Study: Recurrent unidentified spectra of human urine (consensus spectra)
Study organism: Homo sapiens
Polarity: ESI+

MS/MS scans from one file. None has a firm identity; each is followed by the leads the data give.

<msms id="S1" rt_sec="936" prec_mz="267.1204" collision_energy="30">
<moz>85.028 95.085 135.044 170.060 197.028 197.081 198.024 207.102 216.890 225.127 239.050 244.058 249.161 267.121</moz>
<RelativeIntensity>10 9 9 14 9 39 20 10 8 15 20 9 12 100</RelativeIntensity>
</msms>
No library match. Formula: undetermined. Small ions: 95.085 C7H11+, 85.028 C4H5O2+.

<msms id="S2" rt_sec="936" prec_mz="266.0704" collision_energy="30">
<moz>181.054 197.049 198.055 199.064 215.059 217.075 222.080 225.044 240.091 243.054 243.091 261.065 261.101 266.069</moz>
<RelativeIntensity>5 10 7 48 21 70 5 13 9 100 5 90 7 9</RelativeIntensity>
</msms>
Likely metal adduct ion.

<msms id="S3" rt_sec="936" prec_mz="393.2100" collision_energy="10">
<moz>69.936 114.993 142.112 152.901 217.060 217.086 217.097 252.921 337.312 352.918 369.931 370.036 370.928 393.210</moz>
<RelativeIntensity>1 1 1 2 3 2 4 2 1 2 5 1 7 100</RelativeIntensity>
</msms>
Tentative composition C16H34NaO9+. This ion alone may not settle the call.

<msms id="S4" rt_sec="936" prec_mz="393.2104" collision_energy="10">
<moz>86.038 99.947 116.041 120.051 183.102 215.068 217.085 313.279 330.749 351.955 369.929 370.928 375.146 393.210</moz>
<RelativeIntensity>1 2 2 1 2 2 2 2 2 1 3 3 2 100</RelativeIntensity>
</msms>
The ion is C16H34NaO9+. This ion alone may not settle the call.

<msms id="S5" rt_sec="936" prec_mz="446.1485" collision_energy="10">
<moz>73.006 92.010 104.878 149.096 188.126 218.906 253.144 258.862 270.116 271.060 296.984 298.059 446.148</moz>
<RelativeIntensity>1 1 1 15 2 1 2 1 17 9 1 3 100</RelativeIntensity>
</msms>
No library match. Tentative formulas, best first: C21H25N3O6P+, score 0.38; C22H25ClN3O5+, score 0.18. Precursor loses C6H8O6 to 270.116. Small ions: 149.096 C10H13O+.

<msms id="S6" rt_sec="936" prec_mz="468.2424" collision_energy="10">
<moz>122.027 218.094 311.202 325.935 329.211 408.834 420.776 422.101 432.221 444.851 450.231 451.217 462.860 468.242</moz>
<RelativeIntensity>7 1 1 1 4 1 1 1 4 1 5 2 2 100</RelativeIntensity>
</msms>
Ion C24H38NO6S+, likely [M+H]+ of C24H37NO6S; structure open. Likely class: Steroids and steroid derivatives. This scan alone may not settle the call.
Assigned peaks: 122.027 C3H8NO2S+ | 218.094 C13H14O3+• | 311.202 C21H27O2+ | 329.211 C21H29O3+ | 432.221 C24H34NO4S+ | 450.231 C24H36NO5S+ | 468.242 C24H38NO6S+ (precursor)

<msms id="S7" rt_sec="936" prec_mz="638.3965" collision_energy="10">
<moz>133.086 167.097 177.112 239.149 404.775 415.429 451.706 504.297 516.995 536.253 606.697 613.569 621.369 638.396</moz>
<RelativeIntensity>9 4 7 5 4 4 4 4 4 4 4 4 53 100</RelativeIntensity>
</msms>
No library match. Formula: undetermined. Precursor loses NH3 to 621.369. Small ions: 133.086 C6H13O3+. Possible markers: 133.086 (polyethylene glycol unit).

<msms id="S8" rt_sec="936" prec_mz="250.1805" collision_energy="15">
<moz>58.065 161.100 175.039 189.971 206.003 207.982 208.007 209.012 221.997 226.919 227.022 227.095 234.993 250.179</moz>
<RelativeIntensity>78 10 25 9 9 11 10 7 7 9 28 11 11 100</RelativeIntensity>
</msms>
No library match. Formula: undetermined. Small ions: 58.065 C3H8N+.

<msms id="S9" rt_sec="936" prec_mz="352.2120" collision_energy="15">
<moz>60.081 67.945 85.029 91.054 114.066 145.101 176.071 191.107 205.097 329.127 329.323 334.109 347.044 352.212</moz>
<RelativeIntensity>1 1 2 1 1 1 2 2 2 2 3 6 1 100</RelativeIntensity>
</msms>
The ion is C19H30NO5+. This scan alone may not settle the call.

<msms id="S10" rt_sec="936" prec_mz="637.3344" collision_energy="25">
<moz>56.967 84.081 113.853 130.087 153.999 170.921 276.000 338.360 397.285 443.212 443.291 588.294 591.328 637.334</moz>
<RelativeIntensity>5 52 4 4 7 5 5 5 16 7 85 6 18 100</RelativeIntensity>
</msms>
Tentative composition C32H49N2O11+.
Assigned peaks: 84.081 C5H10N+ | 130.087 C6H12NO2+ | 153.999 C2H4NO7+ | 397.285 C25H37N2O2+ | 443.291 C26H39N2O4+ | 591.328 C31H47N2O9+ | 637.334 C32H49N2O11+ (precursor)

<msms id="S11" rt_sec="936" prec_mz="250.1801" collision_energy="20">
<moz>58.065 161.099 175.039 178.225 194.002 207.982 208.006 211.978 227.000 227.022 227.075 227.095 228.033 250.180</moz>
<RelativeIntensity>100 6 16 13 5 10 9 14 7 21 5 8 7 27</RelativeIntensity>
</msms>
Tentative composition C15H24NO2+.
Assigned peaks: 58.065 C3H8N+ | 250.180 C15H24NO2+ (precursor)
Structure candidates for C15H23NO2 [M+H]+, most likely first: N,O-Desmethyltramadol, CN(C)CC1CCCCC1(O)c1cccc(O)c1, p=0.11 | none of these, p=0.89

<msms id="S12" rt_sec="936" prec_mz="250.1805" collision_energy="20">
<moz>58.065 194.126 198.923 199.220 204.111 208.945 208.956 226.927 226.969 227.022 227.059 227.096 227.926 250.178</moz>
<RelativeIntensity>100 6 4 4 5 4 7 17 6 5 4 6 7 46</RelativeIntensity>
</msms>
[M+H]+ of C15H23NO2; best candidate, uncertain: N,O-Desmethyltramadol, CN(C)CC1CCCCC1(O)c1cccc(O)c1.
Assigned peaks: 58.065 C3H8N+ | 250.178 C15H24NO2+ (precursor)
Structure candidates for C15H23NO2 [M+H]+, most likely first: N,O-Desmethyltramadol, CN(C)CC1CCCCC1(O)c1cccc(O)c1, p=0.69 | none of these, p=0.31

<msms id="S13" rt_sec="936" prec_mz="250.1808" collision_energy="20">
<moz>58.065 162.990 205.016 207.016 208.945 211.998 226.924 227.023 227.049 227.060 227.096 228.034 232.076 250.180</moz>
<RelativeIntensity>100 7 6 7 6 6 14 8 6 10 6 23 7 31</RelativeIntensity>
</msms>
Tentative composition C15H24NO2+.
Assigned peaks: 58.065 C3H8N+ | 250.180 C15H24NO2+ (precursor)

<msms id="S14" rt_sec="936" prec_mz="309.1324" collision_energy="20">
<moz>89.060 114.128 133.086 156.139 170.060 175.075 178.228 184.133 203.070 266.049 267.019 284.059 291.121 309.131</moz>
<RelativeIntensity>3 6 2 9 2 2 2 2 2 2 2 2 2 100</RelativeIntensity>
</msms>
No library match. Formula: undetermined. Precursor loses H2O to 291.121. Small ions: 156.139 C9H18NO+, 133.086 C6H13O3+, 114.128 C7H16N+, 89.060 C4H9O2+. Possible markers: 133.086 (polyethylene glycol unit), 89.060 (polyethylene glycol unit).

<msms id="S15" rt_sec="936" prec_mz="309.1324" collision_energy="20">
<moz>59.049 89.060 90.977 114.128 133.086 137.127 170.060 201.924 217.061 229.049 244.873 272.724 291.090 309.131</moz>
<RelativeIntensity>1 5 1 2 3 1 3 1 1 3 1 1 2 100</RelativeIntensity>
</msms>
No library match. Formula: undetermined. Small ions: 133.086 C6H13O3+, 114.128 C7H16N+, 89.060 C4H9O2+, 59.049 C3H7O+. Possible markers: 133.086 (polyethylene glycol unit), 89.060 (polyethylene glycol unit).

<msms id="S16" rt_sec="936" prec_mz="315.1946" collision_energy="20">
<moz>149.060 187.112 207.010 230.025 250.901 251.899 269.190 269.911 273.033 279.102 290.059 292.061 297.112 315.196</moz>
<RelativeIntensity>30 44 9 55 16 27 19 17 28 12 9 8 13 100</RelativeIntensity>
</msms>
The ion is C20H27O3+. This scan alone may not settle the call.

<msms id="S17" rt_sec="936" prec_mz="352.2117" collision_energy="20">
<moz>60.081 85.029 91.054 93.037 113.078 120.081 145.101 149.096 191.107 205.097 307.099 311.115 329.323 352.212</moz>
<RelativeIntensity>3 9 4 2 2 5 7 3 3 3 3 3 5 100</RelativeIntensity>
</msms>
The ion is C19H30NO5+. This scan alone may not settle the call.

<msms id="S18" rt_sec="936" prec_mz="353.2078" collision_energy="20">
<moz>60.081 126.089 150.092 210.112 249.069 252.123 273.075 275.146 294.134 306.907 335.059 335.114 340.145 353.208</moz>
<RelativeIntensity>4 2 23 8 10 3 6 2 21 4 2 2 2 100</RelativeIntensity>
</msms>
Ion C18H29N2O5+, likely [M+H]+ of C18H28N2O5; structure open. This scan alone may not settle the call.
Assigned peaks: 60.081 C3H10N+ | 150.092 C9H12NO+ | 210.112 C11H16NO3+ | 252.123 C13H18NO4+ | 294.134 C15H20NO5+ | 353.208 C18H29N2O5+ (precursor)

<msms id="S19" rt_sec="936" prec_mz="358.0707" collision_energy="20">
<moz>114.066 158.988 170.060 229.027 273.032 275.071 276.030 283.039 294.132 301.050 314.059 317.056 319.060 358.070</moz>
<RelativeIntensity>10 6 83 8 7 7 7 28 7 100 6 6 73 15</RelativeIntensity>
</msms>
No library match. Tentative formulas, best first: C13H16N3O7S+, score 0.76; C16H13ClN5O3+, score 0.15. The first would be C13H15N3O7S as [M+H]+. If C13H16N3O7S+: peaks explained: 319.060 C11H15N2O7S+, 301.050 C11H13N2O6S+, 283.039 C11H11N2O5S+, 275.071 C10H15N2O5S+, 114.066 C4H8N3O+. Precursor loses C2H5NO2 to 283.039.

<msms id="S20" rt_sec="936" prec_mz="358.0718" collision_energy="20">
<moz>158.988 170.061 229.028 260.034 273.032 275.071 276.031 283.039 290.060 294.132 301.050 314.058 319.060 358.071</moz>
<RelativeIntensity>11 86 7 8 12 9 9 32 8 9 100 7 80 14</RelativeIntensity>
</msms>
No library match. Formula: undetermined. Precursor loses C2H5NO2 to 283.039.

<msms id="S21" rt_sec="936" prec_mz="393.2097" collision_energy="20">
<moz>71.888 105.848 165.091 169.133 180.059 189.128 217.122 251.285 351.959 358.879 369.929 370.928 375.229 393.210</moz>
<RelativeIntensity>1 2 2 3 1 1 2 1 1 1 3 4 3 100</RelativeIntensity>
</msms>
The ion is C16H34NaO9+. This ion alone may not settle the call.

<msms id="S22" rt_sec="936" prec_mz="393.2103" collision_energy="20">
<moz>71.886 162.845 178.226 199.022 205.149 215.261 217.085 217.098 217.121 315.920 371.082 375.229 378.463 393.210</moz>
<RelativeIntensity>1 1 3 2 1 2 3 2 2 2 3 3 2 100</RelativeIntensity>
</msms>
The ion is C16H34NaO9+. This ion alone may not settle the call.

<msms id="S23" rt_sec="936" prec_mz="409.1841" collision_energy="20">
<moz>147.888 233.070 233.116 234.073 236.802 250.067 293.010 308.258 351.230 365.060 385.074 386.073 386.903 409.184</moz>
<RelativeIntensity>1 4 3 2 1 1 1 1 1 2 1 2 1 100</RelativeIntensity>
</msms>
The ion is C16H34KO9+. This ion alone may not settle the call.

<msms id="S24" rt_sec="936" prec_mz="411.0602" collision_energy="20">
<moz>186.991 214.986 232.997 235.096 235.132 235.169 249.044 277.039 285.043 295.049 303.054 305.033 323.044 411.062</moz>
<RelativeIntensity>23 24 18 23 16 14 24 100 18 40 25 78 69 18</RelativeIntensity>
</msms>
Likely metal adduct ion.

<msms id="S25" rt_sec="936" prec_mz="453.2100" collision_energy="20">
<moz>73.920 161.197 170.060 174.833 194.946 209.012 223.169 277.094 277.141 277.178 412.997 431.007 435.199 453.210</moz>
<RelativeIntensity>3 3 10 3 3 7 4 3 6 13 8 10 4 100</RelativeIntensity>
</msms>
Tentative composition C21H34NaO9+.

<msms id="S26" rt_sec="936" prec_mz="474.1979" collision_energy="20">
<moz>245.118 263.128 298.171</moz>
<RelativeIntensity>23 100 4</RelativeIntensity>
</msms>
Ion C21H32NO11+, likely [M+NH4]+ of C21H28O11; structure open. This scan alone may not settle the call.
Assigned peaks: 245.118 C15H17O3+ | 263.128 C15H19O4+

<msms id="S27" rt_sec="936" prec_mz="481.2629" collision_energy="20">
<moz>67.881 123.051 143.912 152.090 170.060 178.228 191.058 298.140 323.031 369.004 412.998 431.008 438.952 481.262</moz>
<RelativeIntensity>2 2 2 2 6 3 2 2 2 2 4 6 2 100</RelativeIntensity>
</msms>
Tentative composition C20H42NaO11+. This ion alone may not settle the call.

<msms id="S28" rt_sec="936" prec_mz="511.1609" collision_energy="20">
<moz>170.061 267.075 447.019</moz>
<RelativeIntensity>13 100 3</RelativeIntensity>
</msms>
Ion C26H24N4NaO6+, likely [2M+Na]+ of C13H12N2O3; structure open. This ion alone may not settle the call.
Assigned peaks: 170.061 C11H8NO+ | 267.075 C13H12N2NaO3+

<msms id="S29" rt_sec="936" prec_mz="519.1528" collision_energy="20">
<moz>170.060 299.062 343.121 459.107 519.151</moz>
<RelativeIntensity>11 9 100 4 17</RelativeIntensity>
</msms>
Ion C25H28ClN2O8+, likely [M+H]+ of C25H27ClN2O8; structure open. Likely class: Organooxygen compounds. This scan alone may not settle the call.
Assigned peaks: 170.060 C11H8NO+ | 343.121 C19H20ClN2O2+ | 519.151 C25H28ClN2O8+ (precursor)
